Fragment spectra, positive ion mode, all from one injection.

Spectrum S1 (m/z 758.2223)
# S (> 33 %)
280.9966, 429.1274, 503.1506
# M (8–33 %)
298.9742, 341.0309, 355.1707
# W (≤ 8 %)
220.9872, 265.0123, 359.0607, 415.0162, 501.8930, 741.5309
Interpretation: Reads as siloxane background ion. A better scan would help confirm this. Retention time: 143 s.

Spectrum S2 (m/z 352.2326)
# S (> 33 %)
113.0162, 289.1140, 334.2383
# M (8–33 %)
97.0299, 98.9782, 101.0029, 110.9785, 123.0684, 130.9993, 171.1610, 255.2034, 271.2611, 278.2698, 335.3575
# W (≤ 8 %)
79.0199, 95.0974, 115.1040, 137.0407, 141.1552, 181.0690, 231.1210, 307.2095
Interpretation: Composition C16H34NO7+; not identified further. A better scan would help confirm this. Some main peaks are unassigned, so the spectrum may be mixed. Retention time: 187 s.

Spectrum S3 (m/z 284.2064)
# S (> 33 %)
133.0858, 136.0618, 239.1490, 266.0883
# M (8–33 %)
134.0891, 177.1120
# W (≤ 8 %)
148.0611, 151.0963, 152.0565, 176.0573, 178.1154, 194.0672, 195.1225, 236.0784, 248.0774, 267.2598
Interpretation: Tentative composition C12H30NO6+. Retention time: 173 s.
Fragment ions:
- 133.0858 C6H13O3+
- 151.0963 C6H15O4+
- 195.1225 C8H19O5+
- 239.1490 C10H23O6+

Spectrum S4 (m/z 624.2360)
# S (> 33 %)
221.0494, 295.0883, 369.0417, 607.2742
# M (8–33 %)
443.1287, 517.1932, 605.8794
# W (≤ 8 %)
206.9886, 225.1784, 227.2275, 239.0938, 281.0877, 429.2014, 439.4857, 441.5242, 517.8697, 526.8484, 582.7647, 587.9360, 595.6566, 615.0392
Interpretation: Reads as siloxane background ion. A better scan would help confirm this. Retention time: 152 s.

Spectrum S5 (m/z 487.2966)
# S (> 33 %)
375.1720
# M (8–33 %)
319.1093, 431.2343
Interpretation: [M+H]+ of C29H43O4P; best candidate, uncertain: CC(C)(C)c1cc2c(c(C(C)(C)C)c1)OP(=O)(O)Oc1c(cc(C(C)(C)C)cc1C(C)(C)C)C2. Class: Organic phosphoric acids and derivatives. Retention time: 168 s.
Candidates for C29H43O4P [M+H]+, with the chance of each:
- CC(C)(C)c1cc2c(c(C(C)(C)C)c1)OP(=O)(O)Oc1c(cc(C(C)(C)C)cc1C(C)(C)C)C2 (0.54)
- CC(C)(C)c1ccc2c(C(C)(C)C)c1Cc1c(C(C)(C)C)ccc(c1C(C)(C)C)OP(=O)(O)O2 (0.04)
- COP1(=O)Oc2c(cc(C(C)(C)C)cc2C(C)(C)C)-c2cc(C(C)(C)C)cc(C(C)(C)C)c2O1 (0.04)
- CC(C)(C)c1cc2c(c(C(C)(C)C)c1)Cc1c(cc(C(C)(C)C)cc1C(C)(C)C)OP(=O)(O)O2 (0.04)
- something else (0.34)
Fragment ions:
- 319.1093 C17H20O4P+
- 375.1720 C21H28O4P+
- 431.2343 C25H36O4P+

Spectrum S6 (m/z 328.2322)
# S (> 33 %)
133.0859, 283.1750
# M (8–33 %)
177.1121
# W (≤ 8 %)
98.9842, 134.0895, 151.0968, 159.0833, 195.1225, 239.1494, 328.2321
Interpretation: Ion C14H34NO7+, likely [M+NH4]+ of C14H30O7; structure open. Class: Organooxygen compounds. Retention time: 190 s.
Candidates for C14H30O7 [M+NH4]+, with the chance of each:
- CCOCCOCCOCCOCCOCCOCCO (0.47)
- something else (0.53)
Fragment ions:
- 133.0859 C6H13O3+
- 177.1121 C8H17O4+
- 195.1225 C8H19O5+
- 239.1494 C10H23O6+
- 283.1750 C12H27O7+
- 328.2321 C14H34NO7+ precursor

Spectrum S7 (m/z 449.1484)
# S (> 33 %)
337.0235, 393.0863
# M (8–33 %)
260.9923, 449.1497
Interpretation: Tentative composition C19H31O8P2+. A better scan would help confirm this. Retention time: 175 s.
Candidates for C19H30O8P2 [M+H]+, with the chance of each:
- CC(C)(C)c1ccc(OP2(=O)OCC3(COP(=O)(O)OC3)CO2)c(C(C)(C)C)c1 (0.32)
- something else (0.68)
Fragment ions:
- 260.9923 C5H11O8P2+
- 337.0235 C11H15O8P2+
- 393.0863 C15H23O8P2+
- 449.1497 C19H31O8P2+ precursor

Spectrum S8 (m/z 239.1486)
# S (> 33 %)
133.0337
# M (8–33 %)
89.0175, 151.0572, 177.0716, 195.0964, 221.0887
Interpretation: Composition C10H23O6+; not identified further. A better scan would help confirm this. Some main peaks are unassigned, so the spectrum may be mixed. Retention time: 173 s.

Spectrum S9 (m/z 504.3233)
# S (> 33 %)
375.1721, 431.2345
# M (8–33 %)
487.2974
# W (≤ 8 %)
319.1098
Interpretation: Tentative composition C29H47NO4P+. Retention time: 167 s.
Candidates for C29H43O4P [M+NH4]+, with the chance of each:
- CC(C)(C)c1cc2c(c(C(C)(C)C)c1)OP(=O)(O)Oc1c(cc(C(C)(C)C)cc1C(C)(C)C)C2 (0.47)
- something else (0.53)
Fragment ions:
- 319.1098 C17H20O4P+
- 375.1721 C21H28O4P+
- 431.2345 C25H36O4P+
- 487.2974 C29H44O4P+

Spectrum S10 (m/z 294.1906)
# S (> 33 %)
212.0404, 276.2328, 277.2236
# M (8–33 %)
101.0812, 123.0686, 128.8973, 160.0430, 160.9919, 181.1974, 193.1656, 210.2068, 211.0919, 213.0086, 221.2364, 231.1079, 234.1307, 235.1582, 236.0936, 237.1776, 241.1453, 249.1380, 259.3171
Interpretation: Tentative composition C13H28NO6+. A better scan would help confirm this. Some main peaks are unassigned, so the spectrum may be mixed. Retention time: 194 s.

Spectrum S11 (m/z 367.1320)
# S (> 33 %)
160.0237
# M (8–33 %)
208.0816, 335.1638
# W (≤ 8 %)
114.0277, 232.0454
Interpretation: [M+H]+ of C17H22N2O5S; best candidate, uncertain: COC(=O)C(NC(=O)Cc1ccccc1)C1NC(C(=O)O)C(C)(C)S1. A better scan would help confirm this. Retention time: 163 s.
Candidates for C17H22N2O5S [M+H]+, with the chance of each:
- COC(=O)C(NC(=O)Cc1ccccc1)C1NC(C(=O)O)C(C)(C)S1 (0.67)
- something else (0.33)
Fragment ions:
- 160.0237 C5H6NO5+

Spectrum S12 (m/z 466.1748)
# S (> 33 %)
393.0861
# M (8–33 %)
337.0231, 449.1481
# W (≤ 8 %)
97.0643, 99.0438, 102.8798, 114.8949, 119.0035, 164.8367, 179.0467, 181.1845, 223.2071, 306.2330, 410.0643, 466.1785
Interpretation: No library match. No confident formula. Neutral losses: NH3 to 449.1481. Low-mass fragments fit 99.0438 C5H7O2+. Retention time: 184 s.

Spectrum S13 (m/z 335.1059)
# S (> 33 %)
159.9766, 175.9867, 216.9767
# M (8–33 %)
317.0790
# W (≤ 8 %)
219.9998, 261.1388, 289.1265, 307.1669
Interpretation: Composition C16H19N2O4S+; not identified further. A better scan would help confirm this. Retention time: 160 s.

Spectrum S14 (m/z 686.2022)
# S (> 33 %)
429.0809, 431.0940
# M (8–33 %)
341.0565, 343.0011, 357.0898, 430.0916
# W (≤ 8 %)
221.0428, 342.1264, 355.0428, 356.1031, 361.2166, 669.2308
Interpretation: Reads as siloxane background ion. A better scan would help confirm this. Retention time: 145 s.

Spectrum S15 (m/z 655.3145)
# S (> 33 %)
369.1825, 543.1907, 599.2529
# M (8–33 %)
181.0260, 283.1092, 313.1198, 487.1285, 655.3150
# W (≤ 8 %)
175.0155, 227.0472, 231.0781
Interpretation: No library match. Formula candidates: C33H53O9P2+ (score 0.24, explains 100%). Neutral losses: C4H8 to 599.2529. Retention time: 182 s.

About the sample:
Sample origin: Homo sapiens
Mass spectrometer: LTQ Orbitrap Velos
Study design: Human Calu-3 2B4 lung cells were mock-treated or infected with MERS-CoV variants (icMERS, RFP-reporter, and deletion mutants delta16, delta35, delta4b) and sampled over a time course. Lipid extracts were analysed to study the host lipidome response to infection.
Run details: treatment: MERS-CoV expressing RFP infection; method: lipidomics, positive mode; material: Calu-3 2B4 cells; time: 3 hours
Dataset: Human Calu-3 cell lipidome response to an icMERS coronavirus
